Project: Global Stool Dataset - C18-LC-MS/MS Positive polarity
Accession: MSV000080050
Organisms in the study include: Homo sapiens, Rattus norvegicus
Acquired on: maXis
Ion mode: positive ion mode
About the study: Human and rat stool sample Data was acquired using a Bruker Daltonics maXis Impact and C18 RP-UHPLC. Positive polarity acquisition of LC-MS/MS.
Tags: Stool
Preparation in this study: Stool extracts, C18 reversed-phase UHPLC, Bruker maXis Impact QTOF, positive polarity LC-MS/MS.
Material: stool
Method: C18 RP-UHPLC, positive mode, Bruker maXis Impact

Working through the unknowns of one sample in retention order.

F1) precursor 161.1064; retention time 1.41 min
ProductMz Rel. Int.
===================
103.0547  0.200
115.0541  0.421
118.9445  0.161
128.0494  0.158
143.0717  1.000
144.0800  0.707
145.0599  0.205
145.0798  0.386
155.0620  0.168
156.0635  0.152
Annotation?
Tentative composition C10H13N2+. Class: Indoles and derivatives.
Peak formulas, by exact mass: 144.0800 C10H10N+; 115.0541 C9H7+; 103.0547 C8H7+
Chance of each structure for C10H12N2 [M+H]+: Tryptamine, NCCc1c[nH]c2ccccc12, p=27%; Anatabine, C1=CCC(c2cccnc2)NC1, p=6%; other, p=67%

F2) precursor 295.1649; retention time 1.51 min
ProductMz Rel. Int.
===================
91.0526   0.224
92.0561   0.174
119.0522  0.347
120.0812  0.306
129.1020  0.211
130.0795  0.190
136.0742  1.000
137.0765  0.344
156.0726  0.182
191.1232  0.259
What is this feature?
Tentative composition C15H23N2O4+. Some main peaks are unassigned, so the spectrum may be mixed.

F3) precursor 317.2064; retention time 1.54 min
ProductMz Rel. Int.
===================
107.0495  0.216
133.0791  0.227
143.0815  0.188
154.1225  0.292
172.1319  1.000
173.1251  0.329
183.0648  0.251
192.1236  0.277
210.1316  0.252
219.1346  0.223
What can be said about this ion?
Tentative composition C15H29N2O5+. This scan alone may not settle the call.

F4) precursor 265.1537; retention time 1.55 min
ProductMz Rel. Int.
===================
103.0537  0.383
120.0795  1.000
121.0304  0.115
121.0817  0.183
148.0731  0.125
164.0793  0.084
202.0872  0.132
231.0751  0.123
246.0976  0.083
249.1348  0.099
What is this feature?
C14H21N2O3+; most likely C14H20N2O3 as [M+H]+. No structure assigned. Class: Carboxylic acids and derivatives.
Peak formulas, by exact mass: 202.0872 C12H12NO2+; 120.0795 C8H10N+; 103.0537 C8H7+

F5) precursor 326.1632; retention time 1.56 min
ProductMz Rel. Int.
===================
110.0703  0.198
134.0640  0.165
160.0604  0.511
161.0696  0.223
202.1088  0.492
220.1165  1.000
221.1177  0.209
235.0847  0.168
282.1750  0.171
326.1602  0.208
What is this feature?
No confident match or formula.

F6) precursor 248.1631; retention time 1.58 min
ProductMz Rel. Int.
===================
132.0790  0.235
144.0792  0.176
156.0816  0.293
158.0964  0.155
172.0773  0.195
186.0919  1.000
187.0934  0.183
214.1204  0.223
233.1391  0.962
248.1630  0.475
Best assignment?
Tentative composition C15H22NO2+. This scan alone may not settle the call.

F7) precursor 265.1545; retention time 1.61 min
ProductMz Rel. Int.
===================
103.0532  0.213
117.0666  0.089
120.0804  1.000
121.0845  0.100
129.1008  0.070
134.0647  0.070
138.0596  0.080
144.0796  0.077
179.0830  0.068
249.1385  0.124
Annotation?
C14H21N2O3+; most likely C14H20N2O3 as [M+H]+. No structure assigned. Class: Carboxylic acids and derivatives.
Peak formulas, by exact mass: 144.0796 C10H10N+; 129.1008 C6H13N2O+; 120.0804 C8H10N+; 117.0666 C4H9N2O2+; 103.0532 C8H7+

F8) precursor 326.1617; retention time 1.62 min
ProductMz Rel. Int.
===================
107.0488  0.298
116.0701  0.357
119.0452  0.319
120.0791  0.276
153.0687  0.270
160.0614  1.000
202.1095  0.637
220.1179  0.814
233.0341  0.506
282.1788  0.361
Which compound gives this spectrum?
Small ions: 116.0701 C5H10NO2+.

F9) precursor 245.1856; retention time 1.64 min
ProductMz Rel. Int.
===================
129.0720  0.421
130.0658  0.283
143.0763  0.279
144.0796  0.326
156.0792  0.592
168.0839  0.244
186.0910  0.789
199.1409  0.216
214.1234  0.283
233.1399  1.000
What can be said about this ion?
No annotation.

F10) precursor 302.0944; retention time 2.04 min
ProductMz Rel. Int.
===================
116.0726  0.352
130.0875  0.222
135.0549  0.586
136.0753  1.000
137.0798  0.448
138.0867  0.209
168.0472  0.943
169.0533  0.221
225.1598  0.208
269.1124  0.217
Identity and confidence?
Ion formula C15H16N3O2S+; adduct and structure open. This scan alone may not settle the call.

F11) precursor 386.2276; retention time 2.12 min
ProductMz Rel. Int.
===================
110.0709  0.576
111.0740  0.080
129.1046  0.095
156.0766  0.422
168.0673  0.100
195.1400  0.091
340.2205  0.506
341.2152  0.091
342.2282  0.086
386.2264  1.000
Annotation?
Tentative composition C18H32N3O6+.
Peak formulas, by exact mass: 386.2264 C18H32N3O6+ precursor; 340.2205 C17H30N3O4+; 156.0766 C6H10N3O2+; 110.0709 C5H8N3+

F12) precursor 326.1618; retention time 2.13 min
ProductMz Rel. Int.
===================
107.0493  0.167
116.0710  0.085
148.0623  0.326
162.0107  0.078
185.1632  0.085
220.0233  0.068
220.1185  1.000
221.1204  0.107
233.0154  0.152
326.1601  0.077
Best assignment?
Tentative composition C17H20N5O2+.
Peak formulas, by exact mass: 326.1601 C17H20N5O2+ precursor; 220.1185 C10H14N5O+; 148.0623 C6H6N5+; 116.0710 C5H10NO2+; 107.0493 C7H7O+

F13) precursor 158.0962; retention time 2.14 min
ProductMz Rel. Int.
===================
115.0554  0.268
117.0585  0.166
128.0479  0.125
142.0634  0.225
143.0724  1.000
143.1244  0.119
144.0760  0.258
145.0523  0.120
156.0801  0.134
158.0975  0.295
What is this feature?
Ion formula C11H12N+; adduct and structure open. This scan alone may not settle the call.

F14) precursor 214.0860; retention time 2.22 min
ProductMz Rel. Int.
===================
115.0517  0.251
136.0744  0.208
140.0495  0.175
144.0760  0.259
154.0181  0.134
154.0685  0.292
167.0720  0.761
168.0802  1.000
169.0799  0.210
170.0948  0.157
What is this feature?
C13H12NO2+; most likely C13H11NO2 as [M+H]+. No structure assigned. Some main peaks are unassigned, so the spectrum may be mixed.

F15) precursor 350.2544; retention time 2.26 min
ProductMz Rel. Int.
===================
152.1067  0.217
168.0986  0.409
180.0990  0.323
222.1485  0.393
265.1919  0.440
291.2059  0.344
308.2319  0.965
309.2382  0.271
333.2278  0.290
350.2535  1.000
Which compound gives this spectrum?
Mass differences fit NH3 to 333.2278.

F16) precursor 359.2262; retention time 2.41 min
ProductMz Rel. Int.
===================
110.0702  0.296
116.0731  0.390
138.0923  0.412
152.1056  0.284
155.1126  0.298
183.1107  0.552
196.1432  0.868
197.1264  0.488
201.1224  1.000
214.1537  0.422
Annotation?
Tentative composition C16H31N4O5+. The call may need more than this one scan.
Peak formulas, by exact mass: 214.1537 C10H20N3O2+; 201.1224 C9H17N2O3+; 196.1432 C10H18N3O+; 138.0923 C8H12NO+; 110.0702 C5H8N3+

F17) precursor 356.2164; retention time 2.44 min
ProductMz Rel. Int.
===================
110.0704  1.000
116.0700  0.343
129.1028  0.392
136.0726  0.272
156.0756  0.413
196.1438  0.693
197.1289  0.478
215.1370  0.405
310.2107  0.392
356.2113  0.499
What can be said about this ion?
Mass differences fit CH2O2 to 310.2107. Small ions: 129.1028 C6H13N2O+, 116.0700 C5H10NO2+. Tentative formulas, best first: C17H30N3O5+ 0.20.

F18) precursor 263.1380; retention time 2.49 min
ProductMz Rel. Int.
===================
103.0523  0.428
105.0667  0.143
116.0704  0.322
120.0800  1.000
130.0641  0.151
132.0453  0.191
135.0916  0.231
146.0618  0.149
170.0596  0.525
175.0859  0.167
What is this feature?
Tentative composition C14H19N2O3+.
Peak formulas, by exact mass: 175.0859 C10H11N2O+; 170.0596 C11H8NO+; 135.0916 C8H11N2+; 132.0453 C8H6NO+; 130.0641 C9H8N+; 120.0800 C8H10N+; 116.0704 C5H10NO2+; 105.0667 C3H9N2O2+

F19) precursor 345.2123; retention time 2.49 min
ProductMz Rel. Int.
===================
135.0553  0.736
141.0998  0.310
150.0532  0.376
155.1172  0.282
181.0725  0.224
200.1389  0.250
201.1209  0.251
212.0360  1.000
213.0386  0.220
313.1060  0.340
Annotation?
C15H29N4O5+; most likely C15H28N4O5 as [M+H]+. No structure assigned. This scan alone may not settle the call.
Peak formulas, by exact mass: 200.1389 C9H18N3O2+; 181.0725 C7H9N4O2+; 155.1172 C8H15N2O+; 135.0553 C7H7N2O+

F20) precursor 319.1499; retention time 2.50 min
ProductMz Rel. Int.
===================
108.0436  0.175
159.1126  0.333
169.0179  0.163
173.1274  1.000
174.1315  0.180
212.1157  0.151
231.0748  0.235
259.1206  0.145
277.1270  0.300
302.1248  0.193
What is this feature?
Tentative composition C14H19N6O3+. This scan alone may not settle the call.
Peak formulas, by exact mass: 302.1248 C14H16N5O3+; 277.1270 C13H17N4O3+; 259.1206 C13H15N4O2+; 159.1126 C7H15N2O2+; 108.0436 C6H6NO+

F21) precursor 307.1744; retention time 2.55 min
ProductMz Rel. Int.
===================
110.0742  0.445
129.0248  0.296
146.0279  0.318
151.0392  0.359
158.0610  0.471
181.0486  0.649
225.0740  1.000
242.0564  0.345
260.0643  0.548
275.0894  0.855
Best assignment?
Not annotated.

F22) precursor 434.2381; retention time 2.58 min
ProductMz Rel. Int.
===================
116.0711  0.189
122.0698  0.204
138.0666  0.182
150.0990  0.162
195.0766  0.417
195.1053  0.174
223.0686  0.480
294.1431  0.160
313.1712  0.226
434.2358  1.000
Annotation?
Small ions: 116.0711 C5H10NO2+.

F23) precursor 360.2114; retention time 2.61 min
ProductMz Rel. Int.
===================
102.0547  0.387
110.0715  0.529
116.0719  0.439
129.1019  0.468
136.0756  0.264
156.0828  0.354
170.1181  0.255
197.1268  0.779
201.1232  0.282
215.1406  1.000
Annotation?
Tentative composition C16H30N3O6+. This scan alone may not settle the call.
Peak formulas, by exact mass: 201.1232 C9H17N2O3+; 197.1268 C10H17N2O2+; 170.1181 C9H16NO2+; 136.0756 C8H10NO+; 129.1019 C6H13N2O+; 110.0715 C5H8N3+; 102.0547 C4H8NO2+
Chance of each structure for C16H29N3O6 [M+H]+: Leu-Glu-Val, CC(C)CC(N)C(=O)NC(CCC(=O)O)C(=O)NC(C(=O)O)C(C)C, p=9%; Glu-Ile-Val, CCC(C)C(NC(=O)C(N)CCC(=O)O)C(=O)NC(C(=O)O)C(C)C, p=4%; Ile-Glu-Val, CCC(C)C(N)C(=O)NC(CCC(=O)O)C(=O)NC(C(=O)O)C(C)C, p=3%; Glu-Leu-Val, CC(C)CC(NC(=O)C(N)CCC(=O)O)C(=O)NC(C(=O)O)C(C)C, p=3%; other, p=81%

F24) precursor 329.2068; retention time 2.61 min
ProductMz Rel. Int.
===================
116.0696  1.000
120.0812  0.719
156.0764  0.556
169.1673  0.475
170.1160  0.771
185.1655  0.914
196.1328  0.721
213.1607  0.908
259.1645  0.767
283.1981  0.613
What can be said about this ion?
C16H29N2O5+; most likely C16H28N2O5 as [M+H]+. No structure assigned. This scan alone may not settle the call.
Peak formulas, by exact mass: 259.1645 C12H23N2O4+; 213.1607 C11H21N2O2+; 196.1328 C11H18NO2+; 185.1655 C10H21N2O+; 170.1160 C9H16NO2+; 120.0812 C8H10N+; 116.0696 C5H10NO2+

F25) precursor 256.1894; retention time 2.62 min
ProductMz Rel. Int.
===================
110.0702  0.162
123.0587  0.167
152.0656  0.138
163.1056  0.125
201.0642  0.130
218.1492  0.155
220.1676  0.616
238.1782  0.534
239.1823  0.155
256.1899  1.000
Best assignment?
Tentative composition C14H26NO3+.

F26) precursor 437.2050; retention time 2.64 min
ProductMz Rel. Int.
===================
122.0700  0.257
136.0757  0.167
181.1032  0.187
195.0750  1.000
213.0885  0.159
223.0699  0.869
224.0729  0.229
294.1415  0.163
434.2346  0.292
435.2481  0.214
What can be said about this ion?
No annotation.

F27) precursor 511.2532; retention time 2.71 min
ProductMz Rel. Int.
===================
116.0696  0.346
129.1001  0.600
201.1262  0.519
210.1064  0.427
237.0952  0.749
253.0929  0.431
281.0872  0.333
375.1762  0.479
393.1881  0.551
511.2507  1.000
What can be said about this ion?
Small ions: 116.0696 C5H10NO2+.

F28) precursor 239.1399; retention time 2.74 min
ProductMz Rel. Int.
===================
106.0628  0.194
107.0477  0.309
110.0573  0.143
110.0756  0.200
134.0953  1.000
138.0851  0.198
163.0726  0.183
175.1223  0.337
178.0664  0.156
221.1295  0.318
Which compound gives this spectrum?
Tentative composition C12H19N2O3+.
Peak formulas, by exact mass: 221.1295 C12H17N2O2+; 175.1223 C11H15N2+; 134.0953 C9H12N+; 107.0477 C7H7O+
Chance of each structure for C12H18N2O3 [M+H]+: CN(C)c1ccc(CNC(CO)C(=O)O)cc1, p=15%; other, p=85%

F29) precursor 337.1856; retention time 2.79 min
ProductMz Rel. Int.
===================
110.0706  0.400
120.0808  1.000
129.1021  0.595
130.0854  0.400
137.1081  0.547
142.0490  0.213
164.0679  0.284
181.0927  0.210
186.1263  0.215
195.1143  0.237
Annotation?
Small ions: 137.1081 C8H13N2+, 120.0808 C8H10N+.

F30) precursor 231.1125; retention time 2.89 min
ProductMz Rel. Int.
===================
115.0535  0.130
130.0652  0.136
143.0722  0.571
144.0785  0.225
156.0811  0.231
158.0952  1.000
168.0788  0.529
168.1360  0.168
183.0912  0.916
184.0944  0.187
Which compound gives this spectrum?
[M+H]+ of C13H14N2O2, probably Tetrahydroharman-3-carboxylic acid, CC1NC(C(=O)O)Cc2c1[nH]c1ccccc21.
Peak formulas, by exact mass: 183.0912 C12H11N2+; 158.0952 C11H12N+; 156.0811 C11H10N+; 130.0652 C9H8N+ indolylmethyl (quinolinium); 115.0535 C9H7+
Chance of each structure for C13H14N2O2 [M+H]+: Tetrahydroharman-3-carboxylic acid, CC1NC(C(=O)O)Cc2c1[nH]c1ccccc21, p=74%; CC1NCC(C(=O)O)c2c1[nH]c1ccccc21, p=7%; other, p=19%

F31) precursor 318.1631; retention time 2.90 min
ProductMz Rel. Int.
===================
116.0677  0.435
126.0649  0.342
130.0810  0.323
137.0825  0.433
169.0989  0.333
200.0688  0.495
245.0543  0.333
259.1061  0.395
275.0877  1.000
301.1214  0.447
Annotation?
Unknown.

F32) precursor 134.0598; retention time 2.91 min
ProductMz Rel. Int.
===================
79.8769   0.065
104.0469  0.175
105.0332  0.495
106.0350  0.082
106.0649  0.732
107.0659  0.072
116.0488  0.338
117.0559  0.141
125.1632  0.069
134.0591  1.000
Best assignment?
C8H8NO+; most likely C8H7NO as [M+H]+. No structure assigned. Class: Indoles and derivatives. This scan alone may not settle the call.
Peak formulas, by exact mass: 134.0591 C8H8NO+ precursor; 116.0488 C8H6N+; 106.0649 C7H8N+; 105.0332 C7H5O+
Chance of each structure for C8H7NO [M+H]+: 2-Oxindole, O=C1Cc2ccccc2N1, p=16%; 3-hydroxyindole, Oc1c[nH]c2ccccc12, p=4%; other, p=80%

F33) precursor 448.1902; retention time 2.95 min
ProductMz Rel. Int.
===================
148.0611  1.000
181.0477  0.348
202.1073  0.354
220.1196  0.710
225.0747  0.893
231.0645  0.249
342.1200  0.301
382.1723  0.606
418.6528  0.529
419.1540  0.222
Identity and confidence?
Tentative formulas, best first: C22H30N3O5S+ 0.16.

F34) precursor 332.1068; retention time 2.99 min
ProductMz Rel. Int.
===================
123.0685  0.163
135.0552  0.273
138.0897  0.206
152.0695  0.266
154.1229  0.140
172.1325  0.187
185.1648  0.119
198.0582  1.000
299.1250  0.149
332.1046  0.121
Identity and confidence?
C16H18N3O3S+; most likely C16H17N3O3S as [M+H]+. No structure assigned. Class: Benzimidazoles. This scan alone may not settle the call.
Peak formulas, by exact mass: 332.1046 C16H18N3O3S+ precursor; 198.0582 C9H12NO2S+; 152.0695 C8H10NO2+; 135.0552 C7H7N2O+
Chance of each structure for C16H17N3O3S [M+H]+: COc1c(CO)cnc(CSc2nc3ccc(O)cc3[nH]2)c1C (in silico), p=14%; COc1c(C)cnc(CSc2nc3ccc(O)cc3[nH]2)c1OC, p=8%; other, p=78%
